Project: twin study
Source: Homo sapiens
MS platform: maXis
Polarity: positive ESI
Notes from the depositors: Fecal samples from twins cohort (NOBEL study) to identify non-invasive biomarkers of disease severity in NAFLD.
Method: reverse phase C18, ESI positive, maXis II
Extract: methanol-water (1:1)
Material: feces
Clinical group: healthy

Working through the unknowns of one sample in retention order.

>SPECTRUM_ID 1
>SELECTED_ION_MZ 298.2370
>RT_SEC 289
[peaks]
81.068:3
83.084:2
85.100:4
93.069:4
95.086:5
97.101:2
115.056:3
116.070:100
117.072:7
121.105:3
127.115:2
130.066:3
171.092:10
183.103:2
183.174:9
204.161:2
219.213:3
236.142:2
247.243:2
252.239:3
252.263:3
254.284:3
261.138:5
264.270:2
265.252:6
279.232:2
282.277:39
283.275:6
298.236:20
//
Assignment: Likely formula C17H31NO3 ([M+H]+, ion C17H32NO3+).
Assigned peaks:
298.236 = precursor
183.174 = C12H23O+ (loss of C5H9NO2)
116.070 = C5H10NO2+ (loss of C12H22O)
95.086 = C7H11+
85.100 = C6H13+

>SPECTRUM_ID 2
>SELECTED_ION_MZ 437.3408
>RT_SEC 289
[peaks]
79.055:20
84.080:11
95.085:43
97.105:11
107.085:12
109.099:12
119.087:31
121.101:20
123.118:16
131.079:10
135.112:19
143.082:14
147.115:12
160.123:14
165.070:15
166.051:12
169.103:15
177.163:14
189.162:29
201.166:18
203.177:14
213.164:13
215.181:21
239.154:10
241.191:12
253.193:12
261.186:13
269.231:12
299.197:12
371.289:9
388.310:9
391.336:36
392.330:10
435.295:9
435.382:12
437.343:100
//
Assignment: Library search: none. No confident formula. Neutral losses: CH2O2 to 391.336. Low-mass fragments fit 135.112 C5H15N2O2+, 121.101 C9H13+, 107.085 C8H11+, 95.085 C7H11+, 84.080 C5H10N+, 79.055 C6H7+. Commonly read as 84.080 (lysine or pipecolate immonium), though other structures fit.

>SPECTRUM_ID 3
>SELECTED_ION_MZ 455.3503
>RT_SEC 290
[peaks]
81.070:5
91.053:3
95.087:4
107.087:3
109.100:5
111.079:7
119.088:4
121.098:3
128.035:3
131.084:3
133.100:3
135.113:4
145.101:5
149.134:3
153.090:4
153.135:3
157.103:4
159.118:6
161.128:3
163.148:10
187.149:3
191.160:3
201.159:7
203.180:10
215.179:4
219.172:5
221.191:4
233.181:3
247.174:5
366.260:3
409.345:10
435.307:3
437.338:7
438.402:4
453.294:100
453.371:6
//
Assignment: The ion is C30H47O3+. Some main peaks are unassigned, so the spectrum may be mixed.

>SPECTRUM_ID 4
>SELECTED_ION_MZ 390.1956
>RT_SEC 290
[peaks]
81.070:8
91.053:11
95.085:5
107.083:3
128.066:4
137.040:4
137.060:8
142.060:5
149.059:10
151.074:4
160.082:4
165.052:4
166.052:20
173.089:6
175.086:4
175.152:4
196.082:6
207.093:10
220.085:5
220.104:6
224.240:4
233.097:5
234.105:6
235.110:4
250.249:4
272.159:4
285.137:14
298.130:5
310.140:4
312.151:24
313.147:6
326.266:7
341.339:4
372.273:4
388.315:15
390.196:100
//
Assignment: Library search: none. No confident formula. Low-mass fragments fit 95.085 C7H11+, 81.070 C6H9+.

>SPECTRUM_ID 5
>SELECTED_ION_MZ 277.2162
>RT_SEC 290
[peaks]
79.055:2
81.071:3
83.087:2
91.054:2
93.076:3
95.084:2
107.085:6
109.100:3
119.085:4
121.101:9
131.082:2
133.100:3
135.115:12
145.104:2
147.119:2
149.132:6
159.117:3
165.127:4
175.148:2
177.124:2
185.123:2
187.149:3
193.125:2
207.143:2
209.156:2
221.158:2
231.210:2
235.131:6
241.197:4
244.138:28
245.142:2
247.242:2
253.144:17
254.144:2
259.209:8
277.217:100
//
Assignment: The ion is C18H29O2+. This scan alone may not settle the call.

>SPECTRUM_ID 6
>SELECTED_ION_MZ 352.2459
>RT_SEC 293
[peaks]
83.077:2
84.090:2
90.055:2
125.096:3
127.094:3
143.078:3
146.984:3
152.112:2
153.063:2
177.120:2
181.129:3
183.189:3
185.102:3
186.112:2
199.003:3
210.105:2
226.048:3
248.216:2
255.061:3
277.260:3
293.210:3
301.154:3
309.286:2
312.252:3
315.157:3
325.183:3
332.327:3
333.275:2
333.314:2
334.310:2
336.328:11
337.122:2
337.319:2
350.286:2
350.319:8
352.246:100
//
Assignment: The ion is C18H35NNaO4+. This ion alone may not settle the call.

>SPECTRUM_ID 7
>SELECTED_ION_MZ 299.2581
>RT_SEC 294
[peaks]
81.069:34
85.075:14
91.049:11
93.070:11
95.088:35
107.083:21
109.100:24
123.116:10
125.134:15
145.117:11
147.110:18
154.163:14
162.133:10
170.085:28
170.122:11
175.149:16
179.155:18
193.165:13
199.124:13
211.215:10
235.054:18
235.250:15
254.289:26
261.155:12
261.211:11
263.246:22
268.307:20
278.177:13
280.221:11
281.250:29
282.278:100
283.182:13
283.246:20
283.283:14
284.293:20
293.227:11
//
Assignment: Ion formula probably C18H35O3+. Some main peaks are unassigned, so the spectrum may be mixed.

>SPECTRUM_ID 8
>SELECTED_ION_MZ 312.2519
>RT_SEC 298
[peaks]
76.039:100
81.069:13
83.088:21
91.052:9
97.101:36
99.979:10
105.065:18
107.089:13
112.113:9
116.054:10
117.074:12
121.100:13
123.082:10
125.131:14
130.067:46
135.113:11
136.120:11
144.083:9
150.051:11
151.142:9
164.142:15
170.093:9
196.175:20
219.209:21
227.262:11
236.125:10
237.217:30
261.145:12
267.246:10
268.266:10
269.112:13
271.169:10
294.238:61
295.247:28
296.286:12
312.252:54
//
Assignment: The ion is C18H34NO3+.

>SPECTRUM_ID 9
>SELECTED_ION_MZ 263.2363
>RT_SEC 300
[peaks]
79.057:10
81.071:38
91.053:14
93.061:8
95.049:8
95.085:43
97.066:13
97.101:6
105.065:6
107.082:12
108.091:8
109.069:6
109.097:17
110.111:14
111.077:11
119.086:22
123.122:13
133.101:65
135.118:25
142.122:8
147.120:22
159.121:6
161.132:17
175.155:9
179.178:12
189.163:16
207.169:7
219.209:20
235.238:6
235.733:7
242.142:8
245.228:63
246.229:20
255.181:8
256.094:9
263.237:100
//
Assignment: The ion is C18H31O+.

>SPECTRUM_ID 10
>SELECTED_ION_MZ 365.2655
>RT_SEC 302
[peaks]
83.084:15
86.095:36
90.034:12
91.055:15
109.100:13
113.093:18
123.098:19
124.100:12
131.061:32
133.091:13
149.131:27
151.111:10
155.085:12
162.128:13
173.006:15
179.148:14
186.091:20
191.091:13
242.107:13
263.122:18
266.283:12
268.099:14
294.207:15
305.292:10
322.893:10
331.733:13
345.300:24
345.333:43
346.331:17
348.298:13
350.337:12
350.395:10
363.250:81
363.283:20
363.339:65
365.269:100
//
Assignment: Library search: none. No confident formula. Low-mass fragments fit 162.128 C11H16N+, 155.085 C12H11+, 109.100 C8H13+, 91.055 C7H7+, 90.034 C6H4N+. Commonly read as 91.055 (benzyl or tropylium), though other structures fit.

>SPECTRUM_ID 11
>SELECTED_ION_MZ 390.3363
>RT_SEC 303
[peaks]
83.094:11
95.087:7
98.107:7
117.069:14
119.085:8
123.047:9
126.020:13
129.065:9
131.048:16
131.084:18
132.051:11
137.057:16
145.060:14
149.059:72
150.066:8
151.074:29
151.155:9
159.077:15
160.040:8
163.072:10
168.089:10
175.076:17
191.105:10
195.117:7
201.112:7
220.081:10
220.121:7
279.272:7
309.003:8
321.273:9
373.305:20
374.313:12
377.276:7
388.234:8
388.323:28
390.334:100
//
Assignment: The ion is C25H44NO2+.

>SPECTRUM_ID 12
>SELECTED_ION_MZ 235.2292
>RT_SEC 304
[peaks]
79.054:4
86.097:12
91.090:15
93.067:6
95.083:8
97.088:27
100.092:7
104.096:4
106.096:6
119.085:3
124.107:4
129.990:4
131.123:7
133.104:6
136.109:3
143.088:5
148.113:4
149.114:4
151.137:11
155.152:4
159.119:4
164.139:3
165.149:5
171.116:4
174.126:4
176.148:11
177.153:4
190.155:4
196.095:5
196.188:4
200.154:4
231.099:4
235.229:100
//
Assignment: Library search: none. No confident formula.

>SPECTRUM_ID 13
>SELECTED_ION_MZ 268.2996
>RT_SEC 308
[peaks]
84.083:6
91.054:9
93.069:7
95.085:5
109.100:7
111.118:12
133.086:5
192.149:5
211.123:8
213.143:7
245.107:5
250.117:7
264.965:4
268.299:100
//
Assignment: Ion formula probably C18H38N+. This ion alone may not settle the call.

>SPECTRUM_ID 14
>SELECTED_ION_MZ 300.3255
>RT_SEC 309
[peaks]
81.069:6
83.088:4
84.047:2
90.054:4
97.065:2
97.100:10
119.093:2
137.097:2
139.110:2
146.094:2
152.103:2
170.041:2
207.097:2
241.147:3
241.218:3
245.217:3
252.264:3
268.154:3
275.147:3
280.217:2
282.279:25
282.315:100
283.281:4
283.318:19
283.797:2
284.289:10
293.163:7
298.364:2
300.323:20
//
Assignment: Likely formula C19H41NO ([M+H]+, ion C19H42NO+).
Assigned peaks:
300.323 = precursor
282.315 = C19H40N+ (loss of H2O)
97.100 = C7H13+
81.069 = C6H9+

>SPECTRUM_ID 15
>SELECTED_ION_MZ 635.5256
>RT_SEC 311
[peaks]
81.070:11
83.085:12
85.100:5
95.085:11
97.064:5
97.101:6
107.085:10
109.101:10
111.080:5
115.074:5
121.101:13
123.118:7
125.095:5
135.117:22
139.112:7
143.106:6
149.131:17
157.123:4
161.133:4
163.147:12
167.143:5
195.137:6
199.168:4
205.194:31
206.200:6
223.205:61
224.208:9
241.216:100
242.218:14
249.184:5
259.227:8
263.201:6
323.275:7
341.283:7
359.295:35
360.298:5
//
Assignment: Ion formula probably C39H71O6+. This scan alone may not settle the call.
Assigned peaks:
359.295 = C24H39O2+
341.283 = C24H37O+
323.275 = C24H35+
263.201 = C17H27O2+
259.227 = C15H31O3+
249.184 = C16H25O2+
241.216 = C15H29O2+
223.205 = C15H27O+
205.194 = C15H25+
199.168 = C12H23O2+
195.137 = C12H19O2+
167.143 = C11H19O+
163.147 = C12H19+
161.133 = C12H17+
157.123 = C9H17O2+
149.131 = C11H17+
143.106 = C8H15O2+
139.112 = C9H15O+
135.117 = C10H15+
125.095 = C8H13O+
121.101 = C9H13+
111.080 = C7H11O+
109.101 = C8H13+
107.085 = C8H11+
97.101 = C7H13+
97.064 = C6H9O+
95.085 = C7H11+
85.100 = C6H13+
83.085 = C6H11+
81.070 = C6H9+

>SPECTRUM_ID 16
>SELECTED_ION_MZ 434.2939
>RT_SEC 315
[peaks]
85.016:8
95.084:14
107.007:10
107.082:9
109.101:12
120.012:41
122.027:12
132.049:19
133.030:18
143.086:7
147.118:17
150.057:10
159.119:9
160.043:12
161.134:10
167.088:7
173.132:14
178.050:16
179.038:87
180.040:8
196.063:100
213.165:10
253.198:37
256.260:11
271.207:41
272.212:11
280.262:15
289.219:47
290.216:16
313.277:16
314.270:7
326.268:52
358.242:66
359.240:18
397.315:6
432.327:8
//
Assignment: Tentatively CCCCCCCCCCCCCCCC(=O)NC(CSCC(O)CO)C(=O)O or a related isomer (C22H43NO5S, [M+H]+).
Chance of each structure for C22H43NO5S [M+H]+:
CCCCCCCCCCCCCCCC(=O)NC(CSCC(O)CO)C(=O)O: 0.57
CCCCCCCCCCCCCCCC(=O)NC(CSC(CO)CO)C(=O)O: 0.04
something else: 0.39
Assigned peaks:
358.242 = C19H36NO3S+ (loss of C3H8O2)
326.268 = C19H36NO3+ (loss of C3H8O2S)
314.270 = C18H36NO3+ (loss of C4H8O2S)
290.216 = C15H32NO2S+ (loss of C7H12O3)
289.219 = C16H33O2S+ (loss of C6H11NO3)
280.262 = C18H34NO+ (loss of C4H10O4S)
271.207 = C16H31OS+ (loss of C6H13NO4)
253.198 = C16H29S+ (loss of C6H15NO5)
196.063 = C6H14NO4S+
179.038 = C9H9NOS+•
173.132 = C13H17+
167.088 = C10H15S+
161.134 = C9H21S+
160.043 = C6H10NO2S+
159.119 = C9H19S+
150.057 = C5H12NO2S+
143.086 = C11H11+
122.027 = C3H8NO2S+
120.012 = C3H6NO2S+
109.101 = C8H13+
95.084 = C7H11+
